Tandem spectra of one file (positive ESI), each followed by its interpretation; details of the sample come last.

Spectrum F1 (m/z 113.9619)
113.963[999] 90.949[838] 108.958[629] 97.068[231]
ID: Reads as inorganic or metal-containing ion. Retention time: 107 s.

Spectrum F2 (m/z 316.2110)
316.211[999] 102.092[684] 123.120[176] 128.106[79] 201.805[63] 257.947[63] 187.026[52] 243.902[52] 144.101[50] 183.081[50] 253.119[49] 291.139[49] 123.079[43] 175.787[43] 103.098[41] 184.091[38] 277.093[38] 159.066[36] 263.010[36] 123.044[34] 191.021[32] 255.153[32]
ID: Likely formula C16H29NO5 ([M+H]+, ion C16H30NO5+). A better scan would help confirm this. Retention time: 142 s.
Chance of each structure for C16H29NO5 [M+H]+: COC(=O)CCC(=O)OCCN1C(C)(C)CC(O)CC1(C)C 0.09; CC1(C)CC(OC(=O)CCCC(=O)O)CC(C)(C)N1CCO (in silico) 0.03; none of these 0.88
Annotated peaks: 316.211 = C16H30NO5+ (precursor); 144.101 = C7H14NO2+ (loss of C9H16O3); 123.044 = C7H7O2+ (loss of C9H23NO3); 102.092 = C5H12NO+

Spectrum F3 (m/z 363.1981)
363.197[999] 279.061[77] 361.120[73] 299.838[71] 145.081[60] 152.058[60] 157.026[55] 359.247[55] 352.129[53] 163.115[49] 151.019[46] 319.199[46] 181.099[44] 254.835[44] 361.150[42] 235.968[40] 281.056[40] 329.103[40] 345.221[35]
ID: Ion formula probably C15H32NaO8+. Another ion of the same compound would help confirm this. Retention time: 161 s.

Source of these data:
Sample origin: Homo sapiens
MS platform: maXis impact HD
Material: stool (fecal swab)
Method: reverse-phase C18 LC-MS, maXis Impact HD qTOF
Extract: 90% ethanol-water
Dataset: American Gut Phase 1 - Metabolomics
Keywords: human, stool, fecal, metabolome
MassIVE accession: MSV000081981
